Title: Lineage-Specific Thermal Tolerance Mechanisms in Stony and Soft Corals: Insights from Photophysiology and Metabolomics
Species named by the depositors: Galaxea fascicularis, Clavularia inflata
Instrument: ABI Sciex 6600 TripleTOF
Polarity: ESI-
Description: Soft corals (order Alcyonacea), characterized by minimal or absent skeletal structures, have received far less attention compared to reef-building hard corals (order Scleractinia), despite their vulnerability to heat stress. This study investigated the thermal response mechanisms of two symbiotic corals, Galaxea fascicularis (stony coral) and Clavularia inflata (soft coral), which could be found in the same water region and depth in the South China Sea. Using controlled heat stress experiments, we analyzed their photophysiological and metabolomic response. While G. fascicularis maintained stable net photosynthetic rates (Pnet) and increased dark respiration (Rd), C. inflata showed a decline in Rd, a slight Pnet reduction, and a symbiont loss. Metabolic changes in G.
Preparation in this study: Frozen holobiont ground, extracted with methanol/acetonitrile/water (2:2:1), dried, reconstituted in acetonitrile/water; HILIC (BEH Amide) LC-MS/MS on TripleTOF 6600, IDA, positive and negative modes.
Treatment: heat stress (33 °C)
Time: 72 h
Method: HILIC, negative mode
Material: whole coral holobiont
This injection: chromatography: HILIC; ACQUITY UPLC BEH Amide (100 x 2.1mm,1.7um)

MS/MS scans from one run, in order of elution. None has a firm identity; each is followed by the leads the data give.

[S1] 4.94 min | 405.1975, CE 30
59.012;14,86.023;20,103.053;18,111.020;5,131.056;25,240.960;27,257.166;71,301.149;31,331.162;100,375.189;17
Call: Neutral losses: CH2O to 375.189. By mass alone: 86.023 C3H4NO2-, 59.012 C2H3O2-.

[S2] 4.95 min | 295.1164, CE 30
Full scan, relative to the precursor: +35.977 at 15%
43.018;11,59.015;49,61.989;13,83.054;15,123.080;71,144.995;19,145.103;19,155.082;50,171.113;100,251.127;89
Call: The ion is C15H19O6-. Estimated probability 0.99.
Peak formulas, by exact mass: 251.127 = C14H19O4- (loss of CO2) | 145.103 = C11H13- | 123.080 = C8H11O- | 59.015 = C2H3O2- | 43.018 = C2H3O-

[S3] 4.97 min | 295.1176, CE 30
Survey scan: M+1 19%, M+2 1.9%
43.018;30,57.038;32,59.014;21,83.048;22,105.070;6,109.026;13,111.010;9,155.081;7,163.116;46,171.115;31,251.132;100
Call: Tentative composition C15H19O6-. This scan alone may not settle the call. Some main peaks are unassigned, so the spectrum may be mixed.

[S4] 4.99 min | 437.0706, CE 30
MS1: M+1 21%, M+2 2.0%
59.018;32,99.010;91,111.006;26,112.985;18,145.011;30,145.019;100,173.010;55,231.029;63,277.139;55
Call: Tentative composition C18H12F7N2O3-. This scan alone may not settle the call. Estimated probability 0.81.
Peak formulas, by exact mass: 231.029 = C10H6F3O3- | 112.985 = C2F3O2- | 99.010 = C4H3O3-

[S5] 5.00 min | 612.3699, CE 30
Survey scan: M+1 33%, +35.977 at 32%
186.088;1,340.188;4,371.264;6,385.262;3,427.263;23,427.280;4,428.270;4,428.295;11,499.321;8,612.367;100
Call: Formula candidates: C32H55NO8P- (100% of fragment height).

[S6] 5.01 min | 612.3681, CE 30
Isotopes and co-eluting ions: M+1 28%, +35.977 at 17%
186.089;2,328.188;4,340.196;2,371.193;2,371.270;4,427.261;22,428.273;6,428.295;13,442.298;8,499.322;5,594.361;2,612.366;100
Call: Neutral losses: H2O to 594.361. Formula candidates: C32H55NO8P- (100% of fragment height); C32H54NO10- (100% of fragment height); C39H50NO5- (95% of fragment height).

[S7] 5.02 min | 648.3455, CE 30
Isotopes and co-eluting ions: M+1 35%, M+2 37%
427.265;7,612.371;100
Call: Neutral losses: HCl to 612.371. Formula candidates: C32H55ClNO10- (100% of fragment height).

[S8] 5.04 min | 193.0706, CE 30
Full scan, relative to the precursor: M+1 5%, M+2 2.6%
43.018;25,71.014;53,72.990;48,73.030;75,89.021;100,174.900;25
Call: Tentative composition C7H13O6-. Some main peaks are unassigned, so the spectrum may be mixed.

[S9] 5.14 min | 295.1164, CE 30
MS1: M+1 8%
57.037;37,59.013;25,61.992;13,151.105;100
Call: Tentative composition C15H19O6-. This scan alone may not settle the call. Some main peaks are unassigned, so the spectrum may be mixed.

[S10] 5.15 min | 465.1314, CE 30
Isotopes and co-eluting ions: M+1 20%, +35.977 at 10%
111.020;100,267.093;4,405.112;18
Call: Neutral losses: C2H4O2 to 405.112. Formula candidates: C22H26O9P- (100% of fragment height); C21H25N2O8S- (100% of fragment height). Top candidate: [M-H]- of C22H27O9P. Under C22H26O9P-: fragments: 405.112 C20H22O7P-, 111.020 C2H8O3P-.

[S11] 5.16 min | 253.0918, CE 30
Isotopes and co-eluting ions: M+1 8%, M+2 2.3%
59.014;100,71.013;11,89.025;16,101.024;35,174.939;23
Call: Ion C9H17O8-, likely [M-H]- of C9H18O8; structure open. Estimated probability 0.71.
Peak formulas, by exact mass: 101.024 = C4H5O3- | 89.025 = C3H5O3- | 71.013 = C3H3O2- | 59.014 = C2H3O2-
Structure candidates, most likely first: 25% 2-(alpha-galactosyl)glycerol, OCC(CO)OC1OC(CO)C(O)C(O)C1O as [M-H]- | 16% OCC(O)COC1OC(CO)C(O)C(O)C1O as [M-H]- | 3% Eleutheroside C, CCOC1OC(CO)C(O)C(O)C1O as [M+HCOO]- | 56% something else

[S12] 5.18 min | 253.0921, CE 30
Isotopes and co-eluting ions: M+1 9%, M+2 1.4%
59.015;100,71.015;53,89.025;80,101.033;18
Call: The ion is C9H17O8-. This scan alone may not settle the call. Estimated probability 0.96.
Peak formulas, by exact mass: 89.025 = C3H5O3- | 71.015 = C3H3O2- | 59.015 = C2H3O2-
Structure candidates, most likely first: 22% 2-(alpha-galactosyl)glycerol, OCC(CO)OC1OC(CO)C(O)C(O)C1O as [M-H]- | 15% OCC(O)COC1OC(CO)C(O)C(O)C1O as [M-H]- | 3% Eleutheroside C, CCOC1OC(CO)C(O)C(O)C1O as [M+HCOO]- | 60% something else

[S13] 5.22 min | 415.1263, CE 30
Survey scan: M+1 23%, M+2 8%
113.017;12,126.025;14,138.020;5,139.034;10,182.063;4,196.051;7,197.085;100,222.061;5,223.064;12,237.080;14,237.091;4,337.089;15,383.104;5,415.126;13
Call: Formula candidates: C16H23N4O7S- (100% of fragment height).

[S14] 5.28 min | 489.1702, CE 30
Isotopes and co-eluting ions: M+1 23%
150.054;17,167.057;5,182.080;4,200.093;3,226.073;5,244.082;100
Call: Possibly a dimer of the ion at 244.082. Formula candidates: C20H29N2O12- (100% of fragment height). Top candidate: [M-H]- of C20H30N2O12. Under C20H29N2O12-: fragments: 244.082 C10H14NO6-, 226.073 C10H12NO5-, 167.057 C5H11O6-, 150.054 C8H8NO2-.

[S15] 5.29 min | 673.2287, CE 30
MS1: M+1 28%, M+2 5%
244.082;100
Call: Tentative composition C25H41N2O19-. This scan alone may not settle the call. Estimated probability 0.79.
Peak formulas, by exact mass: 244.082 = C10H14NO6-

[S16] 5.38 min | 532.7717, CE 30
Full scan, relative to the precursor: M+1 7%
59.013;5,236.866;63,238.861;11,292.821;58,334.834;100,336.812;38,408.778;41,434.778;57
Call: Reads as inorganic or metal-containing ion. Estimated probability 0.80.

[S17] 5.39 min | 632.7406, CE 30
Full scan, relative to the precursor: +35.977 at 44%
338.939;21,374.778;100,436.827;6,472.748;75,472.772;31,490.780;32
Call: Reads as inorganic or metal-containing ion. This scan alone may not settle the call. Estimated probability 0.77.

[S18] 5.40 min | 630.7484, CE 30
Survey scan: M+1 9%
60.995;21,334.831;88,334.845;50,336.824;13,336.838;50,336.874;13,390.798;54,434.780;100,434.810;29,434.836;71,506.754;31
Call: Reads as inorganic or metal-containing ion. This scan alone may not settle the call. Estimated probability 0.78.

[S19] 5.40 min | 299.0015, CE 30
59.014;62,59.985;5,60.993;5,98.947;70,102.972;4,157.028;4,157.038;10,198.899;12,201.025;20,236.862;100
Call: By mass alone: 59.014 C2H3O2-. The spectrum may be mixed.

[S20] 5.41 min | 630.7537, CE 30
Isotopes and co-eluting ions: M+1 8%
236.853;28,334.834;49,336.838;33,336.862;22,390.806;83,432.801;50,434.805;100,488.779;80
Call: Reads as inorganic or metal-containing ion. This scan alone may not settle the call. Estimated probability 0.78.

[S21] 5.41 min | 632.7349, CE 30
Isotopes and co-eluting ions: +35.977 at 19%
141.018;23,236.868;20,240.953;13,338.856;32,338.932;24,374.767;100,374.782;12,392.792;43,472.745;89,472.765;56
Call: Reads as inorganic or metal-containing ion. Estimated probability 0.80.

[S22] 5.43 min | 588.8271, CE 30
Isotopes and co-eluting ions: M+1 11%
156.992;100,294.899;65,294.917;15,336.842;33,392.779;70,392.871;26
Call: Likely salt cluster ion: C8H7O14ClF3Na4K2-. Estimated probability 0.71.

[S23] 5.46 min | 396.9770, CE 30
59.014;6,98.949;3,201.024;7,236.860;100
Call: Reads as inorganic or metal-containing ion. Estimated probability 0.80. The spectrum may be mixed.

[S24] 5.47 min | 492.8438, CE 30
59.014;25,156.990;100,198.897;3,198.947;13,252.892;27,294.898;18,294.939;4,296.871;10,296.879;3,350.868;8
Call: Reads as inorganic or metal-containing ion. Estimated probability 0.80.

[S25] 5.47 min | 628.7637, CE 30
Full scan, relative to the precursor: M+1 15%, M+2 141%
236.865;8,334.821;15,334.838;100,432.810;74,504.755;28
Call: Reads as inorganic or metal-containing ion. This scan alone may not settle the call. Estimated probability 0.78.

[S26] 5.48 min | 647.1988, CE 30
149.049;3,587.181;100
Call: Ion C24H39O20-, likely [M+CH3COO]- of C22H36O18; structure open. Another ion of the same compound would help confirm this. Estimated probability 0.78. The spectrum may be mixed.
Peak formulas, by exact mass: 587.181 = C22H35O18- (loss of C2H4O2)

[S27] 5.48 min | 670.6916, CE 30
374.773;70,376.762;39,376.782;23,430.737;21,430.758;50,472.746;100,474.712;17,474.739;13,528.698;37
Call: Reads as inorganic or metal-containing ion. This scan alone may not settle the call. Estimated probability 0.76.

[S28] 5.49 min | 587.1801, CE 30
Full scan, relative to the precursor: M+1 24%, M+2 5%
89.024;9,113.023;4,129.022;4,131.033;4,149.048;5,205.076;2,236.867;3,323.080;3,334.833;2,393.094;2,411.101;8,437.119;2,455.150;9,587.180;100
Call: Ion C22H35O18-, likely [M-H]- of C22H36O18; structure open. This scan alone may not settle the call. Estimated probability 0.79.
Peak formulas, by exact mass: 587.180 = C22H35O18- precursor | 455.150 = C21H27O11- | 437.119 = C13H25O16- | 411.101 = C11H23O16- | 323.080 = C8H19O13- | 113.023 = C5H5O3- | 89.024 = C3H5O3-

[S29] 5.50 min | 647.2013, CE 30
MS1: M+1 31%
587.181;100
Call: Ion C24H39O20-, likely [M+CH3COO]- of C22H36O18; structure open. Another ion of the same compound would help confirm this. Estimated probability 0.78.
Peak formulas, by exact mass: 587.181 = C22H35O18- (loss of C2H4O2)
